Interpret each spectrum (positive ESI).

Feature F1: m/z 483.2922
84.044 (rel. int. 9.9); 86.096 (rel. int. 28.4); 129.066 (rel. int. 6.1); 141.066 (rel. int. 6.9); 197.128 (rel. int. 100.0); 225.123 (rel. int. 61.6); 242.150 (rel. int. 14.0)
Ion formula probably C22H39N6O6+. Retention 1.3 min.
Peak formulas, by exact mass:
  84.044: C4H6NO+
  86.096: C5H12N+
  129.066: C5H9N2O2+
  141.066: C6H9N2O2+
  197.128: C10H17N2O2+
  225.123: C11H17N2O3+
  242.150: C11H20N3O3+
Chance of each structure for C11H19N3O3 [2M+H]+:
  CC(C)CC(NC(=O)C1CCC(=O)N1)C(N)=O 0.30
  CC(C)CC1NC(=O)C(CCC(N)=O)NC1=O 0.12
  none of these 0.58

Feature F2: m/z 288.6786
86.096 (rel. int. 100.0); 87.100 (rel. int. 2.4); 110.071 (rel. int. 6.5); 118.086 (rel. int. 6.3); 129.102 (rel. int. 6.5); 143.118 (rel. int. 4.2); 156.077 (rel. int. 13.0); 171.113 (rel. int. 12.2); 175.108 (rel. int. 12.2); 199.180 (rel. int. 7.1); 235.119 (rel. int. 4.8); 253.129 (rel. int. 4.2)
Low-mass fragments fit 86.096 C5H12N+. Commonly read as 86.096 (leucine or isoleucine immonium), though other structures fit. No formula scored well. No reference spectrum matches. Retention 1.7 min.

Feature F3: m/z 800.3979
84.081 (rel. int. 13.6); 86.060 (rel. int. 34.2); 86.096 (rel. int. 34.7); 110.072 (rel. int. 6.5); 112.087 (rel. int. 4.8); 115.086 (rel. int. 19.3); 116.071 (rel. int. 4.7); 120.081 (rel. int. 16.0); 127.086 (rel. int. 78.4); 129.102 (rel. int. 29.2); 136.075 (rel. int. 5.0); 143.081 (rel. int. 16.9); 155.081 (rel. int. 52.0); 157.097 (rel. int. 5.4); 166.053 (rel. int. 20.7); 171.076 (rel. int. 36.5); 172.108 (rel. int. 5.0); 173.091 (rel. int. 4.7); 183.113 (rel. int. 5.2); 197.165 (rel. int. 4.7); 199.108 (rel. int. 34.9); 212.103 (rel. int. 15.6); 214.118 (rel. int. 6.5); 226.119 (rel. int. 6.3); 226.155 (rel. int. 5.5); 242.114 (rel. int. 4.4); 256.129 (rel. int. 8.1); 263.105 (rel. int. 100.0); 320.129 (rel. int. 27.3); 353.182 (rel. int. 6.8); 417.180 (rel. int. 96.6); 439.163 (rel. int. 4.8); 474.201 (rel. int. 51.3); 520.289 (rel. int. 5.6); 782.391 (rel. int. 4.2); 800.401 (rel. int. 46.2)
Low-mass fragments fit 172.108 C7H14N3O2+, 171.076 C7H11N2O3+, 157.097 C7H13N2O2+, 143.081 C6H11N2O2+, 129.102 C6H13N2O+, 127.086 C6H11N2O+, 120.081 C8H10N+, 115.086 C5H11N2O+, 86.096 C5H12N+, 86.060 C4H8NO+, 84.081 C5H10N+. Commonly read as 120.081 (phenylalanine immonium), 86.096 (leucine or isoleucine immonium), though other structures fit. No formula scored well. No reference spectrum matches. Retention 2.0 min.

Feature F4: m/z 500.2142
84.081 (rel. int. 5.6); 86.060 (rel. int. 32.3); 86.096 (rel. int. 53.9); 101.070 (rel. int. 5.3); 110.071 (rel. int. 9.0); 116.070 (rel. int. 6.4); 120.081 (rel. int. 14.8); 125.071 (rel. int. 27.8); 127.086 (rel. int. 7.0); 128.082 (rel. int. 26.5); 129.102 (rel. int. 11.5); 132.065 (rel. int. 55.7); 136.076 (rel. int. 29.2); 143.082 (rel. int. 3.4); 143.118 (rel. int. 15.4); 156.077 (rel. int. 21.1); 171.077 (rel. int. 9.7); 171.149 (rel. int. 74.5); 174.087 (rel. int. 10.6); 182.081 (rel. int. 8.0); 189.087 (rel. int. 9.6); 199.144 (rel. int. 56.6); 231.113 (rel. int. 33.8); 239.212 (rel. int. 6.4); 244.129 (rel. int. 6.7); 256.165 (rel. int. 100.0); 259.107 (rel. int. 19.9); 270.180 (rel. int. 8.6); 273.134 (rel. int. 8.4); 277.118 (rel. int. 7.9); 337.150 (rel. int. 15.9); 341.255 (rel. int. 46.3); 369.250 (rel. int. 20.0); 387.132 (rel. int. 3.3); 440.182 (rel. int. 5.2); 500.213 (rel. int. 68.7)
Ion formula probably C24H30N5O7+. Retention 2.0 min.
Peak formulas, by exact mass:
  84.081: C5H10N+
  86.060: C4H8NO+
  86.096: C5H12N+
  101.070: C4H9N2O+
  110.071: C5H8N3+
  116.070: C5H10NO2+
  120.081: C8H10N+
  125.071: C6H9N2O+
  127.086: C6H11N2O+
  128.082: C5H10N3O+
  129.102: C6H13N2O+
  132.065: C5H10NO3+
  136.076: C8H10NO+
  143.118: C7H15N2O+
  156.077: C6H10N3O2+
  171.077: C7H11N2O3+
  171.149: C9H19N2O+
  174.087: C6H12N3O3+
  182.081: C9H12NO3+
  189.087: C7H13N2O4+
  199.144: C10H19N2O2+
  231.113: C13H15N2O2+
  244.129: C10H18N3O4+
  256.165: C12H22N3O3+
  259.107: C14H15N2O3+
  270.180: C13H24N3O3+
  277.118: C14H17N2O4+
  337.150: C15H21N4O5+
  440.182: C23H26N3O6+ loss of CH4N2O
  500.213: C24H30N5O7+ (precursor)
Chance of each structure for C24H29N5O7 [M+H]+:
  NC(N)=NCCCC(=O)C(=O)NC(Cc1ccc(O)cc1)C(=O)NC(Cc1ccc(O)cc1)C(=O)O (in silico) 0.10
  none of these 0.90

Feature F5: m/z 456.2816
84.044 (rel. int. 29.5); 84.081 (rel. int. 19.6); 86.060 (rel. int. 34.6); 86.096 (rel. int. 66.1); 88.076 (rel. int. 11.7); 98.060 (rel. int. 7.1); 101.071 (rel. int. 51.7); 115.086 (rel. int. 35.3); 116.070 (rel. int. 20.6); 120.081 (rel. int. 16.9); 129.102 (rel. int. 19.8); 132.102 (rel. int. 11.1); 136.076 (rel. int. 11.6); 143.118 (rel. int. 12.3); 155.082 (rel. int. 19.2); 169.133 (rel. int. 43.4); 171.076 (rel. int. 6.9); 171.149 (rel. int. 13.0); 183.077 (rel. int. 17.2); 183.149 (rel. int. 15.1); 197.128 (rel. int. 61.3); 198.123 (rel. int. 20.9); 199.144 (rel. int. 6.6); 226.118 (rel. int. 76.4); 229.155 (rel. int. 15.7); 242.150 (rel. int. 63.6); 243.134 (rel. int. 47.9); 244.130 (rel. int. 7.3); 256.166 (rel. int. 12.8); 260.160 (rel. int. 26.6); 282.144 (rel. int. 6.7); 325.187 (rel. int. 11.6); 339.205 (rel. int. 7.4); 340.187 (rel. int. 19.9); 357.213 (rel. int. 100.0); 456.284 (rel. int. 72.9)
Low-mass fragments fit 171.149 C9H19N2O+, 171.076 C7H11N2O3+, 155.082 C7H11N2O2+, 136.076 C8H10NO+, 129.102 C6H13N2O+, 120.081 C8H10N+, 116.070 C5H10NO2+, 115.086 C5H11N2O+, 101.071 C4H9N2O+, 98.060 C5H8NO+, 88.076 C4H10NO+, 86.096 C5H12N+, 86.060 C4H8NO+, 84.081 C5H10N+, 84.044 C4H6NO+. Commonly read as 120.081 (phenylalanine immonium), 86.096 (leucine or isoleucine immonium), 84.081 (lysine or pipecolate immonium), though other structures fit. Formula candidates: C21H38N5O6+, score 0.11. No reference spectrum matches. Retention 2.1 min.

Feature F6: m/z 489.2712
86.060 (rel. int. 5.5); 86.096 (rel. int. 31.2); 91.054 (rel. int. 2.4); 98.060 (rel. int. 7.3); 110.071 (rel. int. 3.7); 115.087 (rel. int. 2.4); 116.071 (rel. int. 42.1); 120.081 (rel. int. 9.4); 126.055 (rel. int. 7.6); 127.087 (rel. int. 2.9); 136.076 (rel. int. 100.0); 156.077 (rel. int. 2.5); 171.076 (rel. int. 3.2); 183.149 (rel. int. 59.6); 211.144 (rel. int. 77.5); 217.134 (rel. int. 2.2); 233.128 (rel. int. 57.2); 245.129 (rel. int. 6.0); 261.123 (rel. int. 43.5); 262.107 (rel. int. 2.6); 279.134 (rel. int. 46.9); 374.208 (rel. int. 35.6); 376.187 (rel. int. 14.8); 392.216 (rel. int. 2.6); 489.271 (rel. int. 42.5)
Tentatively CC(C)CC(N)C(=O)N1CCCC1C(=O)NC(Cc1ccc(O)cc1)C(=O)N1CCCC1C(=O)O or a related isomer (C25H36N4O6, [M+H]+). Retention 2.2 min.
Peak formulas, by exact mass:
  86.060: C4H8NO+
  86.096: C5H12N+
  98.060: C5H8NO+
  116.071: C5H10NO2+
  120.081: C8H10N+
  126.055: C6H8NO2+
  136.076: C8H10NO+
  183.149: C10H19N2O+
  211.144: C11H19N2O2+
  233.128: C13H17N2O2+
  245.129: C14H17N2O2+
  261.123: C14H17N2O3+
  279.134: C14H19N2O4+
  374.208: C20H28N3O4+
  376.187: C19H26N3O5+
  489.271: C25H37N4O6+ (precursor)
Chance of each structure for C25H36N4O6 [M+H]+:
  CC(C)CC(N)C(=O)N1CCCC1C(=O)NC(Cc1ccc(O)cc1)C(=O)N1CCCC1C(=O)O 0.34
  CCC(C)C(N)C(=O)N1CCCC1C(=O)NC(Cc1ccc(O)cc1)C(=O)N1CCCC1C(=O)O (in silico) 0.06
  none of these 0.60

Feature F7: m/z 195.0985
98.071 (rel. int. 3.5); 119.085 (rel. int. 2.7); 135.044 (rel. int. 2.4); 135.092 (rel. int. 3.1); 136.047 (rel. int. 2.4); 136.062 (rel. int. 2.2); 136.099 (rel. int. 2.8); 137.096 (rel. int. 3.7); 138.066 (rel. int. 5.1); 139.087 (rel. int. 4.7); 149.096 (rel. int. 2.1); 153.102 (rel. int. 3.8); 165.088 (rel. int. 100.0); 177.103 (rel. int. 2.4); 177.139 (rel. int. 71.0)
Ion formula probably C9H16NaO3+. The call may need more than this one scan. Retention 2.2 min.
Peak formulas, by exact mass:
  165.088: C8H14NaO2+ loss of CH2O

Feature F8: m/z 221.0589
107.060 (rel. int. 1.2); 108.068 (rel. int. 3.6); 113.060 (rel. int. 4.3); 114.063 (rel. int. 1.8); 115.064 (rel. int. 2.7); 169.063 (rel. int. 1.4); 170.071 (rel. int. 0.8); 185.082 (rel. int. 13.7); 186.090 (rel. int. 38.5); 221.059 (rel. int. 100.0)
Ion formula probably C10H10ClN4+. Retention 2.3 min.
Peak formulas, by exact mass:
  185.082: C10H9N4+ loss of HCl
  186.090: C10H10N4+•
  221.059: C10H10ClN4+ (precursor)
Chance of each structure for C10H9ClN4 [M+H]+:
  4-N-(6-chloropyridazin-3-yl)benzene-1,4-diamine, Nc1ccc(Nc2ccc(Cl)nn2)cc1 0.12
  Nc1ccc(Nc2nccc(Cl)n2)cc1 (in silico) 0.03
  none of these 0.85

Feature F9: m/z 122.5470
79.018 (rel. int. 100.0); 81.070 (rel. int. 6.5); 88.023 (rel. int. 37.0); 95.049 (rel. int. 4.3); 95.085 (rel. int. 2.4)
No formula scored well. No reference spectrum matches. Retention 2.5 min.

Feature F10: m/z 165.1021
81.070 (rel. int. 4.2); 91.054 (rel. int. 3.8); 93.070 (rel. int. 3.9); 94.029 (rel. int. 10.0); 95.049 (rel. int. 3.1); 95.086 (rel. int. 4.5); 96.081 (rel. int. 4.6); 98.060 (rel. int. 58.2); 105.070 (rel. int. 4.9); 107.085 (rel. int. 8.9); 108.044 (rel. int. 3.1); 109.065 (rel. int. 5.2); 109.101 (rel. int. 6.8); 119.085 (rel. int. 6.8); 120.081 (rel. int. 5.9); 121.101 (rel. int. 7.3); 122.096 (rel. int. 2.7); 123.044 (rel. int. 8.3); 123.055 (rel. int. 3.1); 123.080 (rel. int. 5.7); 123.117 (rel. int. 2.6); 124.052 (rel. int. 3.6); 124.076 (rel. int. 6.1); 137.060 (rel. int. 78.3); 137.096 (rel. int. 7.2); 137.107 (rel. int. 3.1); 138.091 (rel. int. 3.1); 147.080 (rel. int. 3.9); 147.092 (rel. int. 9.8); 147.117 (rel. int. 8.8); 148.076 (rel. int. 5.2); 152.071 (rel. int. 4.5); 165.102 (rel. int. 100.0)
The ion is C9H13N2O+. Retention 2.5 min.

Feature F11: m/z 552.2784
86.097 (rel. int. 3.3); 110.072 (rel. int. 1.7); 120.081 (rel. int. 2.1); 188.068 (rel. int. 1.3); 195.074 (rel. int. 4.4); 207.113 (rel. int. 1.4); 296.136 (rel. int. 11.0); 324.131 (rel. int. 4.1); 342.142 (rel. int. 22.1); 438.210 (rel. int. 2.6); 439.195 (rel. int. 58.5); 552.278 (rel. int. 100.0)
Tentatively CC(C)CC(NC(=O)C1CCCN1C(=O)C(Cc1ccccc1)NC(=O)C1CCCN1C(=O)CN)C(=O)O or a related isomer (C27H39N5O6, [M+Na]+). Retention 2.6 min.
Peak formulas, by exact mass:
  86.097: C5H12N+
  195.074: C7H12N2NaO3+
  438.210: C21H29N5NaO4+
  439.195: C21H28N4NaO5+
  552.278: C27H39N5NaO6+ (precursor)
Chance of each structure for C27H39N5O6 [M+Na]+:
  CCC(C)C(NC(=O)C1CCCN1C(=O)C(Cc1ccccc1)NC(=O)C1CCCN1C(=O)CN)C(=O)O 0.30
  CC(C)CC(NC(=O)C1CCCN1C(=O)C(Cc1ccccc1)NC(=O)C1CCCN1C(=O)CN)C(=O)O 0.19
  none of these 0.51

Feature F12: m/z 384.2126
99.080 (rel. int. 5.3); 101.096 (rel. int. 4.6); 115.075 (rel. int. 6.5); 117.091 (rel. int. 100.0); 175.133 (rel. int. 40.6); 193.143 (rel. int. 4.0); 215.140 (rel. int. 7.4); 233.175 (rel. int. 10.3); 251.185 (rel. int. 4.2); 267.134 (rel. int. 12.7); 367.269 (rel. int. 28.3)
Ion formula probably C18H30N3O6+. Retention 3.0 min.
Peak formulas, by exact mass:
  99.080: C6H11O+
  101.096: C6H13O+
  115.075: C6H11O2+
  117.091: C6H13O2+
  175.133: C9H19O3+
  193.143: C9H21O4+
  215.140: C10H19N2O3+
  233.175: C12H25O4+
  251.185: C12H27O5+
  267.134: C13H19N2O4+

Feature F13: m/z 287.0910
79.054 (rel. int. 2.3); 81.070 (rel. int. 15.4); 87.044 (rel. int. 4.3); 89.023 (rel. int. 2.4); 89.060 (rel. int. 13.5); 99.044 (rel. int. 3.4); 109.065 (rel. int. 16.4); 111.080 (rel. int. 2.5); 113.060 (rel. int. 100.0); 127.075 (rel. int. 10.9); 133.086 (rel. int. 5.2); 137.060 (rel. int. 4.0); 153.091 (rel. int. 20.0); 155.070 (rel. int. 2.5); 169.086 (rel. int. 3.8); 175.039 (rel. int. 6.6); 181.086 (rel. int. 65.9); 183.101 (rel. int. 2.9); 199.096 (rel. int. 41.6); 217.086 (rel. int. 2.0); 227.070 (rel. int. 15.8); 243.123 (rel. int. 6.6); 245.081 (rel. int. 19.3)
Ion formula probably C16H15O5+. Retention 3.3 min.
Peak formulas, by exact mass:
  81.070: C6H9+
  87.044: C4H7O2+
  89.060: C4H9O2+
  109.065: C7H9O+
  113.060: C6H9O2+
  137.060: C8H9O2+
  175.039: C10H7O3+
  227.070: C14H11O3+ loss of C2H4O2
  245.081: C14H13O4+ loss of C2H2O

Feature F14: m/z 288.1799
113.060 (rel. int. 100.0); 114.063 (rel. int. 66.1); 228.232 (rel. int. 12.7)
Ion formula probably C14H26NO5+. Retention 3.9 min.
Peak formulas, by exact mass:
  113.060: C6H9O2+

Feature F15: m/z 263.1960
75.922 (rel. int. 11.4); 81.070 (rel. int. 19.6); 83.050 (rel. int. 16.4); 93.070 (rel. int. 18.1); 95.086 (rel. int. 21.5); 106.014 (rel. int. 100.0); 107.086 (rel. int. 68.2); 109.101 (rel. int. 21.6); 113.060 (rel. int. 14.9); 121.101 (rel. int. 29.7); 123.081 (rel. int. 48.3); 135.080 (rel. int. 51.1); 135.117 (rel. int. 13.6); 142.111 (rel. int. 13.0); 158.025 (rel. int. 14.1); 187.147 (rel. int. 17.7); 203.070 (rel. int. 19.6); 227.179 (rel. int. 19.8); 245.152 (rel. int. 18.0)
Formula candidates: C12H27N2O4+, score 0.75. Under C12H27N2O4+: fragment formulas: 135.117 C10H15+, 135.080 C9H11O+, 123.081 C8H11O+, 121.101 C9H13+, 113.060 C6H9O2+, 109.101 C8H13+, 107.086 C8H11+, 106.014 C2H4NO4+, 95.086 C7H11+, 93.070 C7H9+, 83.050 C5H7O+, 81.070 C6H9+. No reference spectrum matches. Retention 4.0 min.

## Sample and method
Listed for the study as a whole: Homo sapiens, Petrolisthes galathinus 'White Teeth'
Acquired on: Q Exactive
This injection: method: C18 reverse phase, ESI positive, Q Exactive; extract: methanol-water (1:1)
Data set: phase2 1000 teeth
Repository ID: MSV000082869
